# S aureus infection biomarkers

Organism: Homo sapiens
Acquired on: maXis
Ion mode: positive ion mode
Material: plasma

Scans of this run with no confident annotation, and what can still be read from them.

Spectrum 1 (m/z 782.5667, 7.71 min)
{146.9813, 30}
{184.0724, 100} C5H15NO4P+
{577.5198, 5}
{597.4842, 10}
{598.4890, 4}
{599.4992, 8} C39H67O4+
{721.4816, 6}
{723.4910, 6} C41H72O8P+
{780.5509, 6}
{782.5690, 8} C44H81NO8P+ precursor
ID: Tentative composition C44H81NO8P+. Estimated probability 0.70.

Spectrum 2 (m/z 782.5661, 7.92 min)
{146.9809, 59} C2H5NaO4P+
{184.0726, 100}
{577.5178, 14}
{597.4843, 16}
{599.4990, 21}
{600.5035, 8}
{721.4788, 11}
{723.4916, 15} C39H73NaO8P+
{780.5496, 12}
{782.5649, 17} C42H82NNaO8P+ precursor
ID: Tentative composition C42H82NNaO8P+. Class: Glycerophospholipids. Estimated probability 0.86.

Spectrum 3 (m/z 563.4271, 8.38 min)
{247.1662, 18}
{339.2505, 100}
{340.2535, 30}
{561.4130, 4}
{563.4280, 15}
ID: Tentative composition C32H60NaO6+. Estimated probability 0.59.

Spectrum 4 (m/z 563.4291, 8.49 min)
{247.1653, 7} C14H24NaO2+
{282.2815, 4}
{283.1882, 10}
{310.3068, 4}
{339.2507, 100}
{340.2529, 24}
{341.2490, 6}
{399.3318, 5}
{561.4050, 5}
{563.4260, 18} C32H60NaO6+ precursor
ID: Tentative composition C32H60NaO6+. This scan alone may not settle the call. Estimated probability 0.52.

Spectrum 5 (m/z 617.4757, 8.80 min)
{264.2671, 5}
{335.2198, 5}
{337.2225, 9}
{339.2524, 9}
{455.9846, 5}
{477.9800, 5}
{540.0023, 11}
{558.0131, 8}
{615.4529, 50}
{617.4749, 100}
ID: Tentative composition C36H66NaO6+.

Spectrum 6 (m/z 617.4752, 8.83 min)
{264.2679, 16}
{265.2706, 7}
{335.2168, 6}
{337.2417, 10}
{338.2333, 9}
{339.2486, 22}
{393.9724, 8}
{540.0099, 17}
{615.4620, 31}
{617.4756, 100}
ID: Tentative composition C36H66NaO6+. This scan alone may not settle the call.

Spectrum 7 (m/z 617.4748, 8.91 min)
{264.2661, 11}
{337.2339, 38}
{338.2411, 7}
{339.2519, 14} C20H35O4+
{340.2541, 6}
{477.9838, 4}
{540.0071, 7}
{558.0181, 3}
{615.4650, 10}
{617.4730, 100} C36H66NaO6+ precursor
ID: Tentative composition C36H66NaO6+. Estimated probability 0.52.

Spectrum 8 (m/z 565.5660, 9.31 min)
{281.2941, 17} C18H37N2+
{282.2780, 98} C18H36NO+
{283.2825, 21}
{299.3026, 17} C18H39N2O+
{300.3037, 4}
{309.3251, 17} C20H41N2+
{310.3100, 100} C20H40NO+
{311.3114, 26}
{327.3356, 16} C20H43N2O+
{565.5663, 4} C36H73N2O2+ precursor
ID: Likely N-[2-(hexadecanoylamino)ethyl]octadecanamide, CCCCCCCCCCCCCCCCCC(=O)NCCNC(=O)CCCCCCCCCCCCCCC or a close isomer (C36H72N2O2, [M+H]+). Estimated probability 0.73.
Candidates for C36H72N2O2 [M+H]+, with the chance of each: N-[2-(hexadecanoylamino)ethyl]octadecanamide, CCCCCCCCCCCCCCCCCC(=O)NCCNC(=O)CCCCCCCCCCCCCCC (73%); something else (27%)

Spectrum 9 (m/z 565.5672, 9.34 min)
{281.2950, 17} C18H37N2+
{282.2783, 100} C18H36NO+
{283.2812, 19}
{299.3066, 16}
{300.3068, 3}
{309.3232, 15} C20H41N2+
{310.3080, 87} C20H40NO+
{311.3125, 22}
{327.3351, 10} C20H43N2O+
{328.3399, 4}
ID: Likely N-[2-(hexadecanoylamino)ethyl]octadecanamide, CCCCCCCCCCCCCCCCCC(=O)NCCNC(=O)CCCCCCCCCCCCCCC or a close isomer (C36H72N2O2, [M+H]+). Estimated probability 0.73.
Candidates for C36H72N2O2 [M+H]+, with the chance of each: N-[2-(hexadecanoylamino)ethyl]octadecanamide, CCCCCCCCCCCCCCCCCC(=O)NCCNC(=O)CCCCCCCCCCCCCCC (73%); something else (27%)

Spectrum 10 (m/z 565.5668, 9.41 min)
{281.2960, 14}
{282.2784, 100} C18H36NO+
{283.2823, 19}
{299.3051, 20} C18H39N2O+
{300.3067, 4}
{309.3257, 16} C20H41N2+
{310.3099, 95} C20H40NO+
{311.3119, 21}
{327.3358, 15} C20H43N2O+
{328.3408, 4}
ID: Likely N-[2-(hexadecanoylamino)ethyl]octadecanamide, CCCCCCCCCCCCCCCCCC(=O)NCCNC(=O)CCCCCCCCCCCCCCC or a close isomer (C36H72N2O2, [M+H]+). Estimated probability 0.73.
Candidates for C36H72N2O2 [M+H]+, with the chance of each: N-[2-(hexadecanoylamino)ethyl]octadecanamide, CCCCCCCCCCCCCCCCCC(=O)NCCNC(=O)CCCCCCCCCCCCCCC (73%); something else (27%)

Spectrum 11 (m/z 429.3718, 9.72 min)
{135.0767, 9}
{149.0946, 15} C10H13O+
{163.1103, 22} C11H15O+
{165.0900, 100} C10H13O2+
{166.0928, 21}
{167.0691, 10}
{177.0892, 27} C11H13O2+
{191.1061, 39} C12H15O2+
{205.1197, 21} C13H17O2+
{219.1382, 12} C14H19O2+
ID: Composition C29H49O2+; not identified further. This scan alone may not settle the call. Estimated probability 0.97.

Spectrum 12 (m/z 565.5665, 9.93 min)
{239.8861, 4}
{281.2938, 17} C18H37N2+
{282.2777, 100} C18H36NO+
{283.2793, 24}
{284.2939, 5} C18H38NO+
{299.2930, 12} C19H39O2+
{309.3272, 15}
{310.3082, 88} C20H40NO+
{311.3104, 17}
{327.3318, 12}
ID: Likely N-[2-(hexadecanoylamino)ethyl]octadecanamide, CCCCCCCCCCCCCCCCCC(=O)NCCNC(=O)CCCCCCCCCCCCCCC or a close isomer (C36H72N2O2, [M+H]+). Estimated probability 0.73.
Candidates for C36H72N2O2 [M+H]+, with the chance of each: N-[2-(hexadecanoylamino)ethyl]octadecanamide, CCCCCCCCCCCCCCCCCC(=O)NCCNC(=O)CCCCCCCCCCCCCCC (73%); something else (27%)

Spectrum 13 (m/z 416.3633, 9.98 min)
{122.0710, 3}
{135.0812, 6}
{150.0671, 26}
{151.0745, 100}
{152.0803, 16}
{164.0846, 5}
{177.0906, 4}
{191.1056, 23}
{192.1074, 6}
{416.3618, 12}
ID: Tentative formulas, best first: C24H51NO2P+ (68% of fragment height).

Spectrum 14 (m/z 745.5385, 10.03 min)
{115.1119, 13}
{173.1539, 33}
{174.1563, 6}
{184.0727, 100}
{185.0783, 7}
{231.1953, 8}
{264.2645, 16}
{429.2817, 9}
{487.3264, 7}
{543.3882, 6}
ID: Small ions: 173.1539 C10H21O2+, 115.1119 C7H15O+.

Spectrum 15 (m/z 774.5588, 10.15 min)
{115.1077, 6}
{117.0905, 6} C6H13O2+
{173.1312, 6} C13H17+
{173.1534, 32} C10H21O2+
{184.0727, 100} C5H15NO4P+
{185.0697, 4}
{231.1958, 15} C13H27O3+
{359.0357, 5}
{371.2295, 11} C19H33NO6+•
{545.3718, 5}
ID: Probably PC 34:2;O, C42H80NO9P, as [M+H]+. Estimated probability 0.73.

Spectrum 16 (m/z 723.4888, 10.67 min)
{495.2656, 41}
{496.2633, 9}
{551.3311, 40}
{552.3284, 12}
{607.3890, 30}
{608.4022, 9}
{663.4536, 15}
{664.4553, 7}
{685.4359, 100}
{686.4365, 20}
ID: Tentative composition C39H73NaO8P+. Another ion of the same compound would help confirm this. Some main peaks are unassigned, so the spectrum may be mixed.

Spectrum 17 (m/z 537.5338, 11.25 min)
{281.2938, 17} C18H37N2+
{282.2792, 100} C18H36NO+
{283.2826, 27}
{299.3051, 27} C18H39N2O+
{537.5294, 4} C34H69N2O2+ precursor
ID: [M+H]+ of C34H68N2O2; a weak lead is N-[2-(hexadecanoylamino)ethyl]hexadecanamide, CCCCCCCCCCCCCCCC(=O)NCCNC(=O)CCCCCCCCCCCCCCC or something close to it. Estimated probability 0.68.
Candidates for C34H68N2O2 [M+H]+, with the chance of each: N-[2-(hexadecanoylamino)ethyl]hexadecanamide, CCCCCCCCCCCCCCCC(=O)NCCNC(=O)CCCCCCCCCCCCCCC (68%); something else (32%)

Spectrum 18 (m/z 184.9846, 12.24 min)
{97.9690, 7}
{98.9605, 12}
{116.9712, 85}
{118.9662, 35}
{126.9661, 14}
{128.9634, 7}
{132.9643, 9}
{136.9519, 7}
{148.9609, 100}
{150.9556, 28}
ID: Likely inorganic or metal-containing ion. Estimated probability 0.80.

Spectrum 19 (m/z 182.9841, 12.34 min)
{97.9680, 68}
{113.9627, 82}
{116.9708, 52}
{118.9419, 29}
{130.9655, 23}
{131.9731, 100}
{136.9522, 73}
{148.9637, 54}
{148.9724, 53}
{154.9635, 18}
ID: Likely inorganic or metal-containing ion. Estimated probability 0.80.

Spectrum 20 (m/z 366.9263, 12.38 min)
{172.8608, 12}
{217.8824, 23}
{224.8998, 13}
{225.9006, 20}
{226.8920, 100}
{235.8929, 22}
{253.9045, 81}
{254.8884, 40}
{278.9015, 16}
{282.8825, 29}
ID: Likely inorganic or metal-containing ion. Estimated probability 0.80.

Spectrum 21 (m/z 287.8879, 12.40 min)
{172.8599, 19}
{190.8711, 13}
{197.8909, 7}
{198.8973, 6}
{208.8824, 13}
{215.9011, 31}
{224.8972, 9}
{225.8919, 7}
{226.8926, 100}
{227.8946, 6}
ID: Likely inorganic or metal-containing ion. Estimated probability 0.80.

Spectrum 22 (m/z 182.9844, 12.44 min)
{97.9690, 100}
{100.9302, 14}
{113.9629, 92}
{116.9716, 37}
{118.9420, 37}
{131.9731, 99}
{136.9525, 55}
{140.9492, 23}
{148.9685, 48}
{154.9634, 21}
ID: Likely inorganic or metal-containing ion. Estimated probability 0.80.
